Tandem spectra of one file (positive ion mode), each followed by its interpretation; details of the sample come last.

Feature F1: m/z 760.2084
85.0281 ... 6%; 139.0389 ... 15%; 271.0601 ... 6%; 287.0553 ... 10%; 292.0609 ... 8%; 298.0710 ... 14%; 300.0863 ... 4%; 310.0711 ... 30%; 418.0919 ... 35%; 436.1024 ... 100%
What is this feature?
Ion formula probably C35H38NO18+. (p = 0.79). Retention time: 130 s.
Peaks:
85.0281: C4H5O2+
139.0389: C7H7O3+
271.0601: C15H11O5+
287.0553: C15H11O6+
292.0609: C17H10NO4+
298.0710: C16H12NO5+
300.0863: C16H14NO5+
310.0711: C17H12NO5+
418.0919: C23H16NO7+
436.1024: C23H18NO8+

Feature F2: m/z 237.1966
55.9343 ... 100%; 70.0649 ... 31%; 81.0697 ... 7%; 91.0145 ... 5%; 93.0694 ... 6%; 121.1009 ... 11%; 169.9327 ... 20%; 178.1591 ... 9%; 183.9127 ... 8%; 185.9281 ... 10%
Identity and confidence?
Ion formula probably C14H25N2O+. The call may need more than this one scan. Much of the strong signal is not assigned to this ion. Retention time: 140 s.

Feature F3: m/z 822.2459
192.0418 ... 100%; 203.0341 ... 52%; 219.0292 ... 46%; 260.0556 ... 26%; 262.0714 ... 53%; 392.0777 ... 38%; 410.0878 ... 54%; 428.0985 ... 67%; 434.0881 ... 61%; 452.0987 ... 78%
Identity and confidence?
Unknown. Retention time: 143 s.

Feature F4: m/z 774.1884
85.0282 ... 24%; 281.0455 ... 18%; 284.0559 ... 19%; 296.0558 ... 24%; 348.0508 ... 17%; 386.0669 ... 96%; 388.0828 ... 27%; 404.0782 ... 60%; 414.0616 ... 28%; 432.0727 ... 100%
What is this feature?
Ion formula probably C35H36NO19+. Retention time: 148 s.

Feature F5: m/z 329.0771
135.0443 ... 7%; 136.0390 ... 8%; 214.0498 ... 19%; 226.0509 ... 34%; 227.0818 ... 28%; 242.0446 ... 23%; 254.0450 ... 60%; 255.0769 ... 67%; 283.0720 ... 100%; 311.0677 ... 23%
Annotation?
C16H13N2O6+; most likely C16H12N2O6 as [M+H]+. No structure assigned. (p = 0.71). Retention time: 152 s.
Peaks:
135.0443: C8H7O2+
136.0390: C7H6NO2+
214.0498: C12H8NO3+
227.0818: C13H11N2O2+
242.0446: C13H8NO4+ loss of C3H5NO2
254.0450: C14H8NO4+ loss of C2H5NO2
255.0769: C14H11N2O3+ loss of C2H2O3
283.0720: C15H11N2O4+ loss of CH2O2

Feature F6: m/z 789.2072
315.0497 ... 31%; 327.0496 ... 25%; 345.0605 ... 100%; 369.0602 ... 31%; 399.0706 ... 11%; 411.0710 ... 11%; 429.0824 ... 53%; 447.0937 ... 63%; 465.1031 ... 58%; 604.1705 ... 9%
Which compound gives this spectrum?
C33H41O22+; most likely C33H40O22 as [M+H]+. No structure assigned. Class: Flavonoids. (p = 0.86). Retention time: 156 s.
Peaks:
315.0497: C16H11O7+
327.0496: C17H11O7+
345.0605: C17H13O8+
369.0602: C19H13O8+
399.0706: C20H15O9+
411.0710: C21H15O9+
429.0824: C21H17O10+
465.1031: C21H21O12+

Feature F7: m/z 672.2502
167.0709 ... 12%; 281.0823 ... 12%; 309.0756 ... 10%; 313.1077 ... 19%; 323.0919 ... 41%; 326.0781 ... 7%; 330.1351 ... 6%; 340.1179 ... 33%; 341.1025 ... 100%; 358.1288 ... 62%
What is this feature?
Ion formula probably C30H42NO16+. (p = 0.79). Retention time: 167 s.
Peaks:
167.0709: C9H11O3+
281.0823: C20H11NO+•
309.0756: C18H13O5+
313.1077: C18H17O5+
323.0919: C19H15O5+
340.1179: C19H18NO5+
341.1025: C19H17O6+
358.1288: C19H20NO6+

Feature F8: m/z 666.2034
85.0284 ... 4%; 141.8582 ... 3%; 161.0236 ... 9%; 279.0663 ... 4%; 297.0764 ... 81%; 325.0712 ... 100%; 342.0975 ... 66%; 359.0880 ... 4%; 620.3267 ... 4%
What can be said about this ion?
C30H36NO16+; most likely C30H35NO16 as [M+H]+. No structure assigned. (p = 0.84). Retention time: 169 s.
Peaks:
85.0284: C4H5O2+
161.0236: C9H5O3+
297.0764: C17H13O5+
325.0712: C18H13O6+
342.0975: C18H16NO6+

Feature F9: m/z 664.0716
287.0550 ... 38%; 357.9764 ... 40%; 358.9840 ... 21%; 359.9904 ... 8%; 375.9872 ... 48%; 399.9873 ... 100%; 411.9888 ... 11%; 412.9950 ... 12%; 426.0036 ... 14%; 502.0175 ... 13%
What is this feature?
Likely inorganic or metal-containing ion. (p = 0.65). Retention time: 175 s.

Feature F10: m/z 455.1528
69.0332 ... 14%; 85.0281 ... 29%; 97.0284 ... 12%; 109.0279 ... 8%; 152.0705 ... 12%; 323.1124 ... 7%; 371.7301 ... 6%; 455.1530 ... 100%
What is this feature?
Ion formula probably C19H28NaO11+. (p = 0.68). Retention time: 184 s.
Peaks:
69.0332: C4H5O+
85.0281: C4H5O2+
97.0284: C5H5O2+
109.0279: C6H5O2+
323.1124: C16H19O7+
455.1530: C19H28NaO11+ (precursor)
Ranked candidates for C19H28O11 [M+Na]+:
OCC1OC(OCCc2ccc(O)cc2)C(OC2OCC(O)C(O)C2O)C(O)C1O, p=0.20
Darendoside A, OCC1OC(OCCc2ccc(O)cc2)C(OC2OCC(O)(CO)C2O)C(O)C1O, p=0.07
something else, p=0.73

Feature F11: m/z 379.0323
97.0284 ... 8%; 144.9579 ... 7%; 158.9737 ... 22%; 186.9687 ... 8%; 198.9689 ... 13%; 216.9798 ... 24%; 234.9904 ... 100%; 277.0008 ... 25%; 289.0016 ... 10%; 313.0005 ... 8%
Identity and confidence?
Neutral losses: C6H10O5 to 216.9798, C6H12O6 to 198.9689. Fragments with one fitting formula: 97.0284 C5H5O2+. Retention time: 196 s.

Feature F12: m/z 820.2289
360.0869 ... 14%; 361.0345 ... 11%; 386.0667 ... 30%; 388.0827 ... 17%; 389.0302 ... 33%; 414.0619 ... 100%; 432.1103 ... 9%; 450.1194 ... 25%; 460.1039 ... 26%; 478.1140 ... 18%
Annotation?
No annotation. Retention time: 203 s.

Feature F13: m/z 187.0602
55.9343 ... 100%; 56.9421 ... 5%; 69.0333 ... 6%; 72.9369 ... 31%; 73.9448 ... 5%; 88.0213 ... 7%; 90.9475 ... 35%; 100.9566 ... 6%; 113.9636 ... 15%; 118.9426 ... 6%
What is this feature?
Ion formula probably C8H11O5+. Another ion of the same compound would help confirm this. Much of the strong signal is not assigned to this ion. Retention time: 207 s.

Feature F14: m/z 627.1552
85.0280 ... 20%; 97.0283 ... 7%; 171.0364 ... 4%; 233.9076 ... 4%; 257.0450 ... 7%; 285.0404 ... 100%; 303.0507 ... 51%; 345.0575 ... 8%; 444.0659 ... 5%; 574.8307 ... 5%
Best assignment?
Composition C27H31O17+; not identified further. Retention time: 207 s.

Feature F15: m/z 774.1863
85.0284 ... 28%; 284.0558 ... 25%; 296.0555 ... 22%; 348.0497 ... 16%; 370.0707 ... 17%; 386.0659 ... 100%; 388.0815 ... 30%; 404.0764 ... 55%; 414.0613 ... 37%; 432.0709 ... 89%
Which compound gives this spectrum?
Ion formula probably C35H36NO19+. (p = 0.63). Retention time: 210 s.
Peaks:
85.0284: C4H5O2+
284.0558: C15H10NO5+
296.0555: C16H10NO5+
348.0497: C19H10NO6+
370.0707: C22H12NO5+
386.0659: C22H12NO6+
388.0815: C22H14NO6+
404.0764: C22H14NO7+
414.0613: C23H12NO7+
432.0709: C23H14NO8+

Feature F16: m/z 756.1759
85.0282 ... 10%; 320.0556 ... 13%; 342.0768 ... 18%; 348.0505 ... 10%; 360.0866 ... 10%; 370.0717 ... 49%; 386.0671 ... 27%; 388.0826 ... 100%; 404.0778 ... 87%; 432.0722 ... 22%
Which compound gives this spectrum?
Fragments with one fitting formula: 85.0282 C4H5O2+. Retention time: 211 s.

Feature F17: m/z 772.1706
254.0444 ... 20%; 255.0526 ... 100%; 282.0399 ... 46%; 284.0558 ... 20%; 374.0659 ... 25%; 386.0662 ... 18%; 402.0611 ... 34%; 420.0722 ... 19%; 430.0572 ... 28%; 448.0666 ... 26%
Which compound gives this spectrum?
Unassigned. Retention time: 211 s.

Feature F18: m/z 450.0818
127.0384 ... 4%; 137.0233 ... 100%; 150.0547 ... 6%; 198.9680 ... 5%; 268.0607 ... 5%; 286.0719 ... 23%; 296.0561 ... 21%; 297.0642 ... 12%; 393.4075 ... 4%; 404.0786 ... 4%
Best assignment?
Candidate ion formulas, none certain: C15H20N3O11S+ 0.84. If right, neutral C15H19N3O11S, [M+H]+. Assuming C15H20N3O11S+: peaks explained: 297.0642 C10H17O8S+, 150.0547 C8H8NO2+, 137.0233 C7H5O3+, 127.0384 C6H7O3+. Retention time: 212 s.

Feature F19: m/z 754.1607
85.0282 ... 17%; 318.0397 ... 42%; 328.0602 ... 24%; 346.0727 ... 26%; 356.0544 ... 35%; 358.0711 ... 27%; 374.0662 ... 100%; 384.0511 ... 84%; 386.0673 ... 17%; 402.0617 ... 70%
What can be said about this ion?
Fragments with one fitting formula: 85.0282 C4H5O2+. Retention time: 212 s.

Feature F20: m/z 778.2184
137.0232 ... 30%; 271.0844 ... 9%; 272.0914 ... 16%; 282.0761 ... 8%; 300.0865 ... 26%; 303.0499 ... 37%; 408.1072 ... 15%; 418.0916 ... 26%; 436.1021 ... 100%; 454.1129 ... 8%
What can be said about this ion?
Ion formula probably C35H40NO19+. (p = 0.58). Retention time: 214 s.
Peaks:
137.0232: C7H5O3+
272.0914: C15H14NO4+
282.0761: C16H12NO4+
300.0865: C16H14NO5+
303.0499: C15H11O7+
408.1072: C22H18NO7+
418.0916: C23H16NO7+
436.1021: C23H18NO8+
454.1129: C23H20NO9+

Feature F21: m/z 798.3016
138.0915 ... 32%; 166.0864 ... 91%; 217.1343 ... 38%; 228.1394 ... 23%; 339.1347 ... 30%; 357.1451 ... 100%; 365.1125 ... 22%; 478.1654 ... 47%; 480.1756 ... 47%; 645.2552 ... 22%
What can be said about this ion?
Fragments with one fitting formula: 166.0864 C9H12NO2+, 138.0915 C8H12NO+. Retention time: 221 s.

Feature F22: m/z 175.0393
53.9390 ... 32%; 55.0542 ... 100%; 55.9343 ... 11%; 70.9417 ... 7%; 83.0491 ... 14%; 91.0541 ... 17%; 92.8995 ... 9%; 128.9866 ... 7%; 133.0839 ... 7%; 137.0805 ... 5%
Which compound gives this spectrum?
Composition C10H7O3+; not identified further. Possibly formed in the source. Retention time: 224 s.

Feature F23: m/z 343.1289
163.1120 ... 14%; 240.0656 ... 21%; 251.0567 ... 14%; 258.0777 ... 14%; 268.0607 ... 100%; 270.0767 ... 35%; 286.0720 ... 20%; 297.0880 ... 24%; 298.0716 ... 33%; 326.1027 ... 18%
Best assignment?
Ion formula probably C18H19N2O5+. (p = 0.78). Retention time: 227 s.
Peaks:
163.1120: C11H15O+
240.0656: C14H10NO3+
251.0567: C15H9NO3+•
258.0777: C17H10N2O+•
268.0607: C15H10NO4+ loss of C3H9NO
270.0767: C15H12NO4+ loss of C3H7NO
298.0716: C16H12NO5+ loss of C2H7N
326.1027: C18H16NO5+ loss of NH3

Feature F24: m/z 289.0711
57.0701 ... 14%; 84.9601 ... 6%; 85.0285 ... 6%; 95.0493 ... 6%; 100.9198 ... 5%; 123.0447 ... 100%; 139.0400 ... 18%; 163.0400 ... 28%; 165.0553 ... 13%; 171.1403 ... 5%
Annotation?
C15H13O6+; most likely C15H12O6 as [M+H]+. No structure assigned. A better scan would help confirm this. (p = 0.90). Retention time: 228 s.
Peaks:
85.0285: C4H5O2+
95.0493: C6H7O+
123.0447: C7H7O2+
165.0553: C9H9O3+
Ranked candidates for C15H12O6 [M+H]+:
2-(3,4-dihydroxyphenyl)-2H-chromene-3,5,7-triol, OC1=Cc2c(O)cc(O)cc2OC1c1ccc(O)c(O)c1, p=0.11
Oc1ccc2c(c1)OC1c3c(O)cc(O)cc3OC2C1O, p=0.05
2-(2,6-dihydroxyphenyl)-5,7-dihydroxy-4H-chromen-3-one, O=C1Cc2c(O)cc(O)cc2OC1c1c(O)cccc1O, p=0.04
something else, p=0.80

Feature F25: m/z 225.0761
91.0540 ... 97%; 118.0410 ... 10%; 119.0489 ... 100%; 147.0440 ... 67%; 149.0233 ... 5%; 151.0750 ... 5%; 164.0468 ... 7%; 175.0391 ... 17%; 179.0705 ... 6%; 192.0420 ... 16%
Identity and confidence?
[M+H]+ of C11H12O5, probably Sinapic acid, COc1cc(C=CC(=O)O)cc(OC)c1O. Class: Cinnamic acids and derivatives. (p = 0.78). Retention time: 233 s.
Peaks:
91.0540: C7H7+ benzyl/tropylium
119.0489: C8H7O+
147.0440: C9H7O2+ coumaroyl acylium
149.0233: C8H5O3+ loss of C3H8O2
151.0750: C9H11O2+ loss of C2H2O3
175.0391: C10H7O3+ loss of CH6O2
179.0705: C10H11O3+ loss of CH2O2
192.0420: C10H8O4+•
Ranked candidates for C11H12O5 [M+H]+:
Sinapic acid, COc1cc(C=CC(=O)O)cc(OC)c1O, p=0.78
3-(3,4-dihydroxy-5-methoxyphenyl)-2-methylprop-2-enoic acid, COc1cc(C=C(C)C(=O)O)cc(O)c1O, p=0.05
3-(4-hydroxy-2,5-dimethoxyphenyl)prop-2-enoic acid, COc1cc(C=CC(=O)O)c(OC)cc1O, p=0.04
something else, p=0.13

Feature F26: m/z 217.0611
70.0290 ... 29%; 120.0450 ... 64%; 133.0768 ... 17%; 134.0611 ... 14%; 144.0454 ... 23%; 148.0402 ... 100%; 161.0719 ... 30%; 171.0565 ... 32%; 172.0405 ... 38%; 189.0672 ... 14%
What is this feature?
Neutral losses: CH3NO to 172.0405, CH2O2 to 171.0565. Fragments with one fitting formula: 70.0290 C3H4NO+. Retention time: 235 s.

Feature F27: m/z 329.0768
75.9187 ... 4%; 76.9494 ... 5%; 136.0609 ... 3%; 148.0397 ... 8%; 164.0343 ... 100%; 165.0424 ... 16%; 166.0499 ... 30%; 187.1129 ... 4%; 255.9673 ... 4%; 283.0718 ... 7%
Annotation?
Ion formula probably C16H13N2O6+. (p = 0.87). Retention time: 238 s.
Peaks:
148.0397: C8H6NO2+
164.0343: C8H6NO3+
165.0424: C8H7NO3+•
166.0499: C8H8NO3+
283.0718: C15H11N2O4+ loss of CH2O2

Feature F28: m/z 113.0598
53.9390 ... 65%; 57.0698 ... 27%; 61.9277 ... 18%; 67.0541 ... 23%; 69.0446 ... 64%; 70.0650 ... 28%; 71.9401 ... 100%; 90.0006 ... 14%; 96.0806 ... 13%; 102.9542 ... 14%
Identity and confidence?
Neutral losses: CH2O2 to 67.0541. Fragments with one fitting formula: 69.0446 C3H5N2+, 67.0541 C5H7+, 57.0698 C4H9+. Retention time: 238 s.

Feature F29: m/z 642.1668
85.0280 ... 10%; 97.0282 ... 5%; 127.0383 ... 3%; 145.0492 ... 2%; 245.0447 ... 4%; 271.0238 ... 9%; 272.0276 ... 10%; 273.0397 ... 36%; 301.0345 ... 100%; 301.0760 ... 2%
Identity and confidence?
C27H32NO17+; most likely C27H28O17 as [M+NH4]+. No structure assigned. (p = 0.71). Retention time: 248 s.
Peaks:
85.0280: C4H5O2+
97.0282: C5H5O2+
273.0397: C14H9O6+
301.0345: C15H9O7+

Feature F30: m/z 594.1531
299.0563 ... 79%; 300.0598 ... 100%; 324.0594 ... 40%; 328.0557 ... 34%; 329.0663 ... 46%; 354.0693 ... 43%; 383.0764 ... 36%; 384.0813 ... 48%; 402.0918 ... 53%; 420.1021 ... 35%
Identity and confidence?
Composition C27H29O15+; not identified further. What was isolated is the M+1 isotope of that ion. Retention time: 250 s.

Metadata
Organism or sample type: Piper
Instrument: Orbitrap ID-X
Preparation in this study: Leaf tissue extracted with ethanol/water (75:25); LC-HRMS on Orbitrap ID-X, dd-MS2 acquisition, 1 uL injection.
Material: leaf
Extract: ethanol/water 75:25
Method: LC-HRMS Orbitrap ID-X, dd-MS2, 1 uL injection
Study: Piper Plants LC-HRMS Screening
Repository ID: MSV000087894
